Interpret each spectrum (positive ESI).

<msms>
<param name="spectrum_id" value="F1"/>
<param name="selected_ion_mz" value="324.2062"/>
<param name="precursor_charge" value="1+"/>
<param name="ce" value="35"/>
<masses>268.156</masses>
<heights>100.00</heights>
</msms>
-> Formula candidates: C20H26N3O+ (score 0.16, explains 58%). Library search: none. tR 16.3 min.

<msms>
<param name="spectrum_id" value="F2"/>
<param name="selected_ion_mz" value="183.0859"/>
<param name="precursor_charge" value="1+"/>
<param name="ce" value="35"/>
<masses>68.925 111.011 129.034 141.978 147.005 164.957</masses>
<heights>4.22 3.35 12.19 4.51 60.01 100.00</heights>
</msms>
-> Reads as inorganic or metal-containing ion. A better scan would help confirm this. Estimated probability 0.78. tR 16.3 min.

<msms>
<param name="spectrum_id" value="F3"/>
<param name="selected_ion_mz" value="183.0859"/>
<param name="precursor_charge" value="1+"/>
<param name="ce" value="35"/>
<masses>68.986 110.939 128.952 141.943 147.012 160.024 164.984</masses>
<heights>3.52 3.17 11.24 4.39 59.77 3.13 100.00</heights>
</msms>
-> Reads as inorganic or metal-containing ion. A better scan would help confirm this. Estimated probability 0.78. The spectrum may be mixed. tR 16.3 min.

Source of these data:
Listed for the study as a whole: Petroselinum crispum, blank sample
Instrument: LTQ-FT (Thermo Fisher Scientific)
This injection: tissue: root; treatment: cultivation shelf grown, 34S labeled; organism: Petroselinum crispum; cultivar: Paramount
Title: LC-MS analysis of parsley
